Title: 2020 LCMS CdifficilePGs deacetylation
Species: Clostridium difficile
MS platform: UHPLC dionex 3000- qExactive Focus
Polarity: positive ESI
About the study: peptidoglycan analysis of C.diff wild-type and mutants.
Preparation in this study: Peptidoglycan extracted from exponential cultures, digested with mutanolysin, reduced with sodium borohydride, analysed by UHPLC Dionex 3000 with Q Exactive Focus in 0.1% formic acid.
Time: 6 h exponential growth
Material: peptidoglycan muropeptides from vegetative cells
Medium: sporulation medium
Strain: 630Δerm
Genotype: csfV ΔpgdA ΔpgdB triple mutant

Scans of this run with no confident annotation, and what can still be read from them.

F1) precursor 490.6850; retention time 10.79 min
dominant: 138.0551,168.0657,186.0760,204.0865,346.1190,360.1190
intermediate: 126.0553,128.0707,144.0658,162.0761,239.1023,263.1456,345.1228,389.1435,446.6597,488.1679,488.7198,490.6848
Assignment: By mass alone: 168.0657 C8H10NO3+, 144.0658 C6H10NO3+, 138.0551 C7H8NO2+, 128.0707 C6H10NO2+, 126.0553 C6H8NO2+. No formula scored well. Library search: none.

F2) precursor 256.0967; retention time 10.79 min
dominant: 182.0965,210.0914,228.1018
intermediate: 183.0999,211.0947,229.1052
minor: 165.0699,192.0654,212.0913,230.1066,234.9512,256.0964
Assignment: Ion formula probably C15H14NO3+.
Peak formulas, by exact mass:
- 182.0965 C13H12N+ (C2H2O3 lost)
- 192.0654 C10H10NO3+ (C5H4 lost)
- 210.0914 C14H12NO+ (CH2O2 lost)
- 228.1018 C14H14NO2+ (CO lost)
- 256.0964 C15H14NO3+ (precursor)

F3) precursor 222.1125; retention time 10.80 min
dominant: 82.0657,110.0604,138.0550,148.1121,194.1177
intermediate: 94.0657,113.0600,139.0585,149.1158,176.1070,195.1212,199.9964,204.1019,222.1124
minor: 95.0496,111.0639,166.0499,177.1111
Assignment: C12H16NO3+; most likely C12H15NO3 as [M+H]+. No structure assigned.
Peak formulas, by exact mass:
- 82.0657 C5H8N+
- 94.0657 C6H8N+
- 110.0604 C6H8NO+
- 113.0600 C6H9O2+
- 138.0550 C7H8NO2+ (C5H8O lost)
- 148.1121 C10H14N+ (C2H2O3 lost)
- 166.0499 C8H8NO3+ (C4H8 lost)
- 176.1070 C11H14NO+ (CH2O2 lost)
- 194.1177 C11H16NO2+ (CO lost)
- 204.1019 C12H14NO2+ (H2O lost)
- 222.1124 C12H16NO3+ (precursor)

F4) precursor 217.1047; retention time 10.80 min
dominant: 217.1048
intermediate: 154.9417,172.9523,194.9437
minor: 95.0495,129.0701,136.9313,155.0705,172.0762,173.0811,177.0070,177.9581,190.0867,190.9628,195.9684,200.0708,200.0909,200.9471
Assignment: By mass alone: 173.0811 C8H13O4+, 129.0701 C10H9+. No formula scored well. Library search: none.

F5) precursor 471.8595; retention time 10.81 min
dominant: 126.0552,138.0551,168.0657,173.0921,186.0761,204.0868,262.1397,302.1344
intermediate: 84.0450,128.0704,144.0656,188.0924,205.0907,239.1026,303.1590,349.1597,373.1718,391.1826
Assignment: By mass alone: 173.0921 C7H13N2O3+, 168.0657 C8H10NO3+, 144.0656 C6H10NO3+, 138.0551 C7H8NO2+, 128.0704 C6H10NO2+, 126.0552 C6H8NO2+, 84.0450 C4H6NO+. No formula scored well. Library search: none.

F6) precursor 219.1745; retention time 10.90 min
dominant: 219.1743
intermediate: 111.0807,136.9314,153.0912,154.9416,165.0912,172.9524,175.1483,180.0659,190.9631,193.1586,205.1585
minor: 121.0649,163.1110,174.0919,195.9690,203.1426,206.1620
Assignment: Composition C15H23O+; not identified further.

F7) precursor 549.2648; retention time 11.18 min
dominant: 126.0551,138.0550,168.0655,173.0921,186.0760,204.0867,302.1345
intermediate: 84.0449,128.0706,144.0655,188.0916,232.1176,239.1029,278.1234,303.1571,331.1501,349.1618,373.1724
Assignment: By mass alone: 173.0921 C7H13N2O3+, 168.0655 C8H10NO3+, 144.0655 C6H10NO3+, 138.0550 C7H8NO2+, 128.0706 C6H10NO2+, 126.0551 C6H8NO2+, 84.0449 C4H6NO+. No formula scored well. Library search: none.

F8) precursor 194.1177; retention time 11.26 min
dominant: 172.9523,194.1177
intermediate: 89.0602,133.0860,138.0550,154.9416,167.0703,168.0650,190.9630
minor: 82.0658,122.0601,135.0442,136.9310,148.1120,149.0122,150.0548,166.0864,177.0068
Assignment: C11H16NO2+; most likely C11H15NO2 as [M+H]+. No structure assigned.

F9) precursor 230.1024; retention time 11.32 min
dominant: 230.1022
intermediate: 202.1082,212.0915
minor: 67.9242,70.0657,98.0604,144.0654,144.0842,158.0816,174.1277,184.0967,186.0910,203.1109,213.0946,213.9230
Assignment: C10H16NO5+; most likely C10H15NO5 as [M+H]+. No structure assigned.
Peak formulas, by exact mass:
- 70.0657 C4H8N+
- 98.0604 C5H8NO+
- 144.0654 C6H10NO3+ (C4H6O2 lost)
- 158.0816 C7H12NO3+ (C3H4O2 lost)
- 184.0967 C9H14NO3+ (CH2O2 lost)
- 202.1082 C9H16NO4+ (CO lost)
- 212.0915 C10H14NO4+ (H2O lost)
- 230.1022 C10H16NO5+ (precursor)

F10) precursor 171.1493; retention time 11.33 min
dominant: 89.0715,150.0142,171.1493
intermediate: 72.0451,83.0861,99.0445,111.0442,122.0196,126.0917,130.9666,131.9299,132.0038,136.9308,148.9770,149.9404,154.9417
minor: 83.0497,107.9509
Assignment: C9H19N2O+; most likely C9H18N2O as [M+H]+. No structure assigned. Much of the strong signal is not assigned to this ion.

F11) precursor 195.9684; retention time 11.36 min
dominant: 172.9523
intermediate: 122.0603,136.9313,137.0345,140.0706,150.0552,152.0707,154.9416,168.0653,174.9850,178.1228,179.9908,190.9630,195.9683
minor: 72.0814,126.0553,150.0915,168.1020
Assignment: No formula scored well. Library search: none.

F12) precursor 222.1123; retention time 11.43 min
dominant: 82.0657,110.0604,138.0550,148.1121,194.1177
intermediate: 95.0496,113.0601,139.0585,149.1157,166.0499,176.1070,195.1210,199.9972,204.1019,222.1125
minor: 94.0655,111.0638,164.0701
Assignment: C12H16NO3+; most likely C12H15NO3 as [M+H]+. No structure assigned.
Peak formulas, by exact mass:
- 82.0657 C5H8N+
- 94.0655 C6H8N+
- 95.0496 C6H7O+
- 110.0604 C6H8NO+
- 113.0601 C6H9O2+
- 138.0550 C7H8NO2+ (C5H8O lost)
- 148.1121 C10H14N+ (C2H2O3 lost)
- 166.0499 C8H8NO3+ (C4H8 lost)
- 176.1070 C11H14NO+ (CH2O2 lost)
- 194.1177 C11H16NO2+ (CO lost)
- 204.1019 C12H14NO2+ (H2O lost)
- 222.1125 C12H16NO3+ (precursor)

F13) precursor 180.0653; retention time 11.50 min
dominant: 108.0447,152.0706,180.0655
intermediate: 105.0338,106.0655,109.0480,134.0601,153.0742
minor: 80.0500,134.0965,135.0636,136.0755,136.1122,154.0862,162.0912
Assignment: C9H10NO3+; most likely C9H9NO3 as [M+H]+. No structure assigned.
Peak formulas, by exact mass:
- 105.0338 C7H5O+ (C2H5NO2 lost)
- 106.0655 C7H8N+ (C2H2O3 lost)
- 108.0447 C6H6NO+ (C3H4O2 lost)
- 134.0601 C8H8NO+ (CH2O2 lost)
- 136.0755 C8H10NO+ (CO2 lost)
- 152.0706 C8H10NO2+ (CO lost)
- 180.0655 C9H10NO3+ (precursor)

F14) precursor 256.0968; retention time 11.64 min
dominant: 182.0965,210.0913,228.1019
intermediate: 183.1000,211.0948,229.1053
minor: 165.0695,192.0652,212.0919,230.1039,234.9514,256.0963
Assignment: Ion formula probably C15H14NO3+.
Peak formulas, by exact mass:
- 182.0965 C13H12N+ (C2H2O3 lost)
- 210.0913 C14H12NO+ (CH2O2 lost)
- 228.1019 C14H14NO2+ (CO lost)
- 256.0963 C15H14NO3+ (precursor)

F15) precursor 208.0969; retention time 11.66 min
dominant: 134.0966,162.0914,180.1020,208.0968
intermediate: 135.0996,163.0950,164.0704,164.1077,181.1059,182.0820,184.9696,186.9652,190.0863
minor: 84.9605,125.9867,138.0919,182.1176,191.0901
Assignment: C11H14NO3+; most likely C11H13NO3 as [M+H]+. No structure assigned.
Peak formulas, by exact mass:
- 134.0966 C9H12N+ (C2H2O3 lost)
- 162.0914 C10H12NO+ (CH2O2 lost)
- 164.0704 C9H10NO2+ (C2H4O lost)
- 164.1077 C10H14NO+ (CO2 lost)
- 180.1020 C10H14NO2+ (CO lost)
- 182.0820 C9H12NO3+ (C2H2 lost)
- 190.0863 C11H12NO2+ (H2O lost)
- 208.0968 C11H14NO3+ (precursor)

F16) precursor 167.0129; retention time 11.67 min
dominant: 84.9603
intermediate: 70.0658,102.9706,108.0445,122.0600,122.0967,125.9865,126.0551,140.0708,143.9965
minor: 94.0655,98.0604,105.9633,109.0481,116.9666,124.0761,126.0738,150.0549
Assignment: Likely calcium adduct ion: CaC5H7N2O2+.

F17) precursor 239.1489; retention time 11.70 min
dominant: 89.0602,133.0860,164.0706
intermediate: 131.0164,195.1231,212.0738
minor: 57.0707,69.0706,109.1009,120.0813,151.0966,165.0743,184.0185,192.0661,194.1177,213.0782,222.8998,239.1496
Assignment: By mass alone: 133.0860 C6H13O3+, 89.0602 C4H9O2+. No formula scored well. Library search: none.

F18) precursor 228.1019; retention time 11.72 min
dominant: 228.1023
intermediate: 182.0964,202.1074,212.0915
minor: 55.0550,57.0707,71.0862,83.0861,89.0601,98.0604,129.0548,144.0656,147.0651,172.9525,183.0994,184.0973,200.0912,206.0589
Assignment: C14H14NO2+; most likely C14H13NO2 as [M+H]+. No structure assigned.

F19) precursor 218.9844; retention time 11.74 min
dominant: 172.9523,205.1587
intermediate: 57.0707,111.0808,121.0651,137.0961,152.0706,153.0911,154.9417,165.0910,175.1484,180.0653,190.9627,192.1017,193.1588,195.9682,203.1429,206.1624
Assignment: No formula scored well. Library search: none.

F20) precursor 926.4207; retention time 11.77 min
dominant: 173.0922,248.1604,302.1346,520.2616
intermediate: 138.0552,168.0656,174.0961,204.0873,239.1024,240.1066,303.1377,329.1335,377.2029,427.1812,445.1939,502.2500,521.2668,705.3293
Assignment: By mass alone: 173.0922 C7H13N2O3+, 168.0656 C8H10NO3+, 138.0552 C7H8NO2+. No formula scored well. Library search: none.

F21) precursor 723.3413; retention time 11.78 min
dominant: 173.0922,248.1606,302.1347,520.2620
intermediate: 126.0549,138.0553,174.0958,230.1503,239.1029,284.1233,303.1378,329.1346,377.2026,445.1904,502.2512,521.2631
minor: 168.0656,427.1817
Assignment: By mass alone: 173.0922 C7H13N2O3+, 138.0553 C7H8NO2+, 126.0549 C6H8NO2+. No formula scored well. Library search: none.

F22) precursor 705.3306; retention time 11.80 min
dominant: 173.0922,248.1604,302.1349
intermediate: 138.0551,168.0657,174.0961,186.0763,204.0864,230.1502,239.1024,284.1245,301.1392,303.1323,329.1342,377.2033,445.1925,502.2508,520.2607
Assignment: By mass alone: 173.0922 C7H13N2O3+, 168.0657 C8H10NO3+, 138.0551 C7H8NO2+. No formula scored well. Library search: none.

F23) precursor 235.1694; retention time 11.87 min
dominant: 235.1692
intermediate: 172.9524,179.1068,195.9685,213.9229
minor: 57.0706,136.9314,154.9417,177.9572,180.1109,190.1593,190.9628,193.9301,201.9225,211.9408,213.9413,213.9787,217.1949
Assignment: No formula scored well. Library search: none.

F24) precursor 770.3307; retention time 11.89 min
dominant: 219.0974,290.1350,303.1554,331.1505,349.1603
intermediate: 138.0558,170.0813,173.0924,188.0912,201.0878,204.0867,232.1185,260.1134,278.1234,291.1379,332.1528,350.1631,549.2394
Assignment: By mass alone: 173.0924 C7H13N2O3+, 170.0813 C8H12NO3+. No formula scored well. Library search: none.

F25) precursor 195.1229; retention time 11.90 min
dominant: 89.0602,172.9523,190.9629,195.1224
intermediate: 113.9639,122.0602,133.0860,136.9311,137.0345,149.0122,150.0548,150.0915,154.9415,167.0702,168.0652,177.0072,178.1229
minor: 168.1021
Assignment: By mass alone: 150.0915 C9H12NO+, 133.0860 C6H13O3+, 122.0602 C7H8NO+, 89.0602 C4H9O2+. No formula scored well. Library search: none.
